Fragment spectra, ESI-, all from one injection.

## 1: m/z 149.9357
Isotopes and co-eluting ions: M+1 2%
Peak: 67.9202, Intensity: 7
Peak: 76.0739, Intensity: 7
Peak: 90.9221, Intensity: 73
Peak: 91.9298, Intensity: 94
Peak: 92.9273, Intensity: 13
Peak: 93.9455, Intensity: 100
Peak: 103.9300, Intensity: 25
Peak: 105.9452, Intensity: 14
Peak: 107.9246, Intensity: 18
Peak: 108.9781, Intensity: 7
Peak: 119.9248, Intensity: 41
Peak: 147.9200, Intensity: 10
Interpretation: Reads as inorganic or metal-containing ion. Confidence 0.80. Eluted at 690 s. Energy setting: 21.5.

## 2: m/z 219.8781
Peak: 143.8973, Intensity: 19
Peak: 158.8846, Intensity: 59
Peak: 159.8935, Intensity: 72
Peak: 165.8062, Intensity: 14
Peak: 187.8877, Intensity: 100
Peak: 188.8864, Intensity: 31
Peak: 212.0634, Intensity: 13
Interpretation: Reads as inorganic or metal-containing ion. Confidence 0.80. Eluted at 691 s. Energy setting: 21.5.

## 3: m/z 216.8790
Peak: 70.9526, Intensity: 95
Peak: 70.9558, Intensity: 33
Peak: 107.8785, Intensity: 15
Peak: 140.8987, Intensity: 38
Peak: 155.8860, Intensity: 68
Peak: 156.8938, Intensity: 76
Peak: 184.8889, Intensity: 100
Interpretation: Reads as inorganic or metal-containing ion. Confidence 0.80. Eluted at 691 s. Energy setting: 21.5.

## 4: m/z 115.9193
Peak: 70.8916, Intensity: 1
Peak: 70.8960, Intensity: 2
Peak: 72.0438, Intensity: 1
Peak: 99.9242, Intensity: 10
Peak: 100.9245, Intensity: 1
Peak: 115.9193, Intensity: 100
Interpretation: Reads as inorganic or metal-containing ion. This scan alone may not settle the call. Confidence 0.78. Eluted at 692 s. Energy setting: 21.5.

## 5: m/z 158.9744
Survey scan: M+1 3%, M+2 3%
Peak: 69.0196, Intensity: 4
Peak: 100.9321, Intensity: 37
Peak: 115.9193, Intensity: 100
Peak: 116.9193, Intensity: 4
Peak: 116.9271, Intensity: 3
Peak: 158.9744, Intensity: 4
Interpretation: Reads as inorganic or metal-containing ion. Confidence 0.80. Eluted at 693 s. Energy setting: 21.5.

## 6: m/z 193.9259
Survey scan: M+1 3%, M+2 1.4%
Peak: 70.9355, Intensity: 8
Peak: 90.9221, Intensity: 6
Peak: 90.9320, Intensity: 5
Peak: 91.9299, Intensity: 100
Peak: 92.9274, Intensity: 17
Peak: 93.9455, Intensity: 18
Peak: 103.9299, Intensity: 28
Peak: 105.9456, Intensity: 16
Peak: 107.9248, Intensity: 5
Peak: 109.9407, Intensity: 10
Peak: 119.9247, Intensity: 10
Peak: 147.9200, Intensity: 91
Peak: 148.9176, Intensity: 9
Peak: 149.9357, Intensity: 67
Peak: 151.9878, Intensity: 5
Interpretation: Reads as inorganic or metal-containing ion. Confidence 0.80. Eluted at 695 s. Energy setting: 21.5.

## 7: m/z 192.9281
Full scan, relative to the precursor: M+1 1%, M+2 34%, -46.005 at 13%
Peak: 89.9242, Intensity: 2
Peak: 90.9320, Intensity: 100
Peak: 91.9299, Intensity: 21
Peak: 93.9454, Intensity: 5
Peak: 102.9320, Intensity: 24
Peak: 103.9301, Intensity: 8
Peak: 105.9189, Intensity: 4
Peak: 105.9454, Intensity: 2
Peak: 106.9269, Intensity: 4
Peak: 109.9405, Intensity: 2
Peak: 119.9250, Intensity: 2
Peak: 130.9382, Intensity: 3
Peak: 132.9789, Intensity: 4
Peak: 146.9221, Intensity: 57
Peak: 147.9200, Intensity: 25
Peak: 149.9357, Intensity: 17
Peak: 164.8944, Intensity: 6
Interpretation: Reads as inorganic or metal-containing ion. Confidence 0.80. Eluted at 697 s. Energy setting: 21.5.

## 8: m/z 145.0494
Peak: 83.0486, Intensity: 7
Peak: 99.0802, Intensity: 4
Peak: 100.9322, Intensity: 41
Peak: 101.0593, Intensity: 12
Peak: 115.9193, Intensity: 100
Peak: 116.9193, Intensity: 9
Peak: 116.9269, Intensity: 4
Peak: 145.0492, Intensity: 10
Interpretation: Reads as inorganic or metal-containing ion. Confidence 0.80. The spectrum may be mixed. Eluted at 697 s. Energy setting: 21.5.

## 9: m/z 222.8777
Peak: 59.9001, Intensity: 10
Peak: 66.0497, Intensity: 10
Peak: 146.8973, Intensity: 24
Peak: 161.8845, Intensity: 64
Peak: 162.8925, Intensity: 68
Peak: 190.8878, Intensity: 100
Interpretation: Reads as inorganic or metal-containing ion. Confidence 0.80. Eluted at 699 s. Energy setting: 21.5.

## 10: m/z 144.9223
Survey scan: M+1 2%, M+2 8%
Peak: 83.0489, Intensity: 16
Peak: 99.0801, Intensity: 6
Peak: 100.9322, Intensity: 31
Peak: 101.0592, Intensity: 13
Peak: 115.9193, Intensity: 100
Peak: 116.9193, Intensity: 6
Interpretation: Reads as inorganic or metal-containing ion. Confidence 0.80. Eluted at 700 s. Energy setting: 21.5.

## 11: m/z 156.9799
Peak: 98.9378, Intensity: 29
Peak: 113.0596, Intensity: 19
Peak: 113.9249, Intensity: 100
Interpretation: Reads as inorganic or metal-containing ion. Confidence 0.80. Eluted at 700 s. Energy setting: 21.5.

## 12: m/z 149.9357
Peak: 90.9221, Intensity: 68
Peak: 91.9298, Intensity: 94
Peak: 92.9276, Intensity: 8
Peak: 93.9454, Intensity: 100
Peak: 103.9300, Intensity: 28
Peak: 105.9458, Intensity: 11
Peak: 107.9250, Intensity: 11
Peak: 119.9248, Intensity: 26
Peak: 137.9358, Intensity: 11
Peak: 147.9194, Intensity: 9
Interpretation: Reads as inorganic or metal-containing ion. Confidence 0.80. Eluted at 700 s. Energy setting: 21.5.

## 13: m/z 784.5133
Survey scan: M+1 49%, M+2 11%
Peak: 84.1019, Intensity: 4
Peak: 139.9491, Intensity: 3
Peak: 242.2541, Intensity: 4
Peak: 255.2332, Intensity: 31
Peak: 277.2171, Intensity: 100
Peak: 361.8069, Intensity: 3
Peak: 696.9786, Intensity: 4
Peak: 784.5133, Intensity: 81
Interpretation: Likely the lipid PS 36:3 (C42H76NO10P, [M-H]-). Confidence 0.72. Eluted at 702 s. Energy setting: 21.5.
Peak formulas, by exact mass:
- 784.5133: C42H75NO10P- precursor
- 277.2171: C18H29O2-
- 255.2332: C16H31O2-

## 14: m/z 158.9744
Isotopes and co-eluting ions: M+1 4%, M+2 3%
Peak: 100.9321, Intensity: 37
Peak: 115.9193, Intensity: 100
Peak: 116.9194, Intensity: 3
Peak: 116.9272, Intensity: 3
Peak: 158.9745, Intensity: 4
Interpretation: Reads as inorganic or metal-containing ion. Confidence 0.80. Eluted at 703 s. Energy setting: 21.5.

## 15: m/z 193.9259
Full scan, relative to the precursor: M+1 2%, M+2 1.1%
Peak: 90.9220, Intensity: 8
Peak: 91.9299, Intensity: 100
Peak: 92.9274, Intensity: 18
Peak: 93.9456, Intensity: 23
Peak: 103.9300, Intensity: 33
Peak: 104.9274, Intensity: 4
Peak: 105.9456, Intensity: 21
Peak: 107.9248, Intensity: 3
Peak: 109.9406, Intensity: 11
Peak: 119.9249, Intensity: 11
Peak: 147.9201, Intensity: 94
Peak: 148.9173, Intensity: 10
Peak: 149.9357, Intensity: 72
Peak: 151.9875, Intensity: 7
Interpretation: Reads as inorganic or metal-containing ion. Confidence 0.80. Eluted at 706 s. Energy setting: 21.5.

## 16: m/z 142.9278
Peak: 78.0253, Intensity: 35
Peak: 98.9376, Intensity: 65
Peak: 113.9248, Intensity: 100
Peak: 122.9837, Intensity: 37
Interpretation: Reads as inorganic or metal-containing ion. Confidence 0.65. Eluted at 707 s. Energy setting: 21.5.

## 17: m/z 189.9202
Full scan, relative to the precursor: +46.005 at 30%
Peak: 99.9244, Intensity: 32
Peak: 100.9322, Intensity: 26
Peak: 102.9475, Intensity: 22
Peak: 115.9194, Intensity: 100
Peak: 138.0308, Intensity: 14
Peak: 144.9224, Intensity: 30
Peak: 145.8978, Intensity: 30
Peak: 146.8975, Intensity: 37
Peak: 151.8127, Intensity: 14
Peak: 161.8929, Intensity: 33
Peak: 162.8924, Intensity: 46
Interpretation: Reads as inorganic or metal-containing ion. Confidence 0.80. Eluted at 707 s. Energy setting: 21.5.

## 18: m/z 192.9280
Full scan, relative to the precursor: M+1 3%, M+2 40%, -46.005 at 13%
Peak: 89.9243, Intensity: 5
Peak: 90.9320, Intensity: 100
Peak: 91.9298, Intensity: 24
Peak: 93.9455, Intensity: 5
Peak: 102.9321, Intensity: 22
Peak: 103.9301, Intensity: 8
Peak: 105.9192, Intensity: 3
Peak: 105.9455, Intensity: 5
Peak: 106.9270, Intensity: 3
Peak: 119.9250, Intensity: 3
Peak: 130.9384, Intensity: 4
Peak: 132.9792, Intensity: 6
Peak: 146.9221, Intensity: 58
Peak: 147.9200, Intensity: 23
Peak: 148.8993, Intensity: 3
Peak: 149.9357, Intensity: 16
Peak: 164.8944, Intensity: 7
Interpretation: Reads as inorganic or metal-containing ion. Confidence 0.80. Eluted at 708 s. Energy setting: 21.5.

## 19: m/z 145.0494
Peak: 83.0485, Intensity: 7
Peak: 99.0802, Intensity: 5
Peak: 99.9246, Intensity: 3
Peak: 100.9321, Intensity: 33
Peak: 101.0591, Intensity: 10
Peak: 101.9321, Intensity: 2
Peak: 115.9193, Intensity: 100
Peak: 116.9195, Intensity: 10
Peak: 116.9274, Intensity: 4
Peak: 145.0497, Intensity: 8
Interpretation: Reads as inorganic or metal-containing ion. Confidence 0.80. The spectrum may be mixed. Eluted at 708 s. Energy setting: 21.5.

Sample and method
Organism or sample type: Solanum lycopersicum
Instrument: Thermo Q Exactive Plus Orbitrap
Preparation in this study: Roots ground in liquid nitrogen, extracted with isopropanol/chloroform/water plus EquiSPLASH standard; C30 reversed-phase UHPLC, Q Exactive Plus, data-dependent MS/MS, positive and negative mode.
Sample: strain: Moneymaker; method: C30 reversed phase, negative mode; material: roots; extract: isopropanol/chloroform/methanol lipid extraction; treatment: hypoxia (48 h waterlogging)
Project: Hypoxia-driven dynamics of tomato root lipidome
